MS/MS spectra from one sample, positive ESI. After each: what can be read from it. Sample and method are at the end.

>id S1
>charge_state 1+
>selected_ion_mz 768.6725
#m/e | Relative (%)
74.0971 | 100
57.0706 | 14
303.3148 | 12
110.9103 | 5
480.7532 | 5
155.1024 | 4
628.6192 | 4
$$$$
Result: Fragments with one fitting formula: 74.0971 C4H12N+, 57.0706 C4H9+. No formula scored well. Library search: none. Retention time: 5.9 min.

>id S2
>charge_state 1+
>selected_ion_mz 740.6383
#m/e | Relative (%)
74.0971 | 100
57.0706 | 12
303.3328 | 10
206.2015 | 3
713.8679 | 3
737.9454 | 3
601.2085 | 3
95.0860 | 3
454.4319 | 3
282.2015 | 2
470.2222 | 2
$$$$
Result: Fragments with one fitting formula: 74.0971 C4H12N+, 57.0706 C4H9+. Formula candidates: C44H86NO7+ (score 0.49, explains 51%). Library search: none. Retention time: 6.1 min.

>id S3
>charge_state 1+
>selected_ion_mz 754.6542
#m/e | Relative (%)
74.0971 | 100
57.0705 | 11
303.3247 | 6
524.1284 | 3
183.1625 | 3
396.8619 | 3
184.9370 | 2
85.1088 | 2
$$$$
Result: Fragments with one fitting formula: 74.0971 C4H12N+, 57.0705 C4H9+. Formula candidates: C45H88NO7+ (score 0.28, explains 63%). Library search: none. Retention time: 6.0 min.

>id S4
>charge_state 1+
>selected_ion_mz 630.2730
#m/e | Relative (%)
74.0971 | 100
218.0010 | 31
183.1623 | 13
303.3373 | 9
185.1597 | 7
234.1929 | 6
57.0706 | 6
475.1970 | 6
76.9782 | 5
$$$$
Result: Fragments with one fitting formula: 74.0971 C4H12N+, 57.0706 C4H9+. No formula scored well. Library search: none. Retention time: 6.0 min.

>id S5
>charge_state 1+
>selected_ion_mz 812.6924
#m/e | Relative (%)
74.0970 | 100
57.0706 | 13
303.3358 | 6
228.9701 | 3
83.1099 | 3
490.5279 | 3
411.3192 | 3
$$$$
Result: Fragments with one fitting formula: 74.0970 C4H12N+, 57.0706 C4H9+. No formula scored well. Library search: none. Retention time: 6.1 min.

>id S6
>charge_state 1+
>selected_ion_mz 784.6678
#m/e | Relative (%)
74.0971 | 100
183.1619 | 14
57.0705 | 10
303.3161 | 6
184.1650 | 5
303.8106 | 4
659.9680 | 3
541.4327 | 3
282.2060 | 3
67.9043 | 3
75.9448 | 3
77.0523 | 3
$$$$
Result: Fragments with one fitting formula: 74.0971 C4H12N+, 57.0705 C4H9+. No formula scored well. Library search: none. Retention time: 5.9 min.

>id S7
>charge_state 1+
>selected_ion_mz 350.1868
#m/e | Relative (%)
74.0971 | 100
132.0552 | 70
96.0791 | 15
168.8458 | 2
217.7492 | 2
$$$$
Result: Fragments with one fitting formula: 132.0552 C7H6N3+, 74.0971 C4H12N+. No formula scored well. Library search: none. Retention time: 6.1 min.

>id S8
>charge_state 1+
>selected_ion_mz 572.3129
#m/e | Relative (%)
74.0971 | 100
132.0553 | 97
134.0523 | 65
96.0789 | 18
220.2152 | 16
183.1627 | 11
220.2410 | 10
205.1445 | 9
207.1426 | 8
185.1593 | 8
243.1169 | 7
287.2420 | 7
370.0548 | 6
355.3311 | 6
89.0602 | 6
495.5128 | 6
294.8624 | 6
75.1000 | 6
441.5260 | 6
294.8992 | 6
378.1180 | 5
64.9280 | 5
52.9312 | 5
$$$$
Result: Fragments with one fitting formula: 132.0553 C7H6N3+, 89.0602 C4H9O2+, 74.0971 C4H12N+. No formula scored well. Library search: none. Retention time: 6.1 min.

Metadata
Run type: blank
Project: ChemProp2-Xenobiotic Metabolism
Tags: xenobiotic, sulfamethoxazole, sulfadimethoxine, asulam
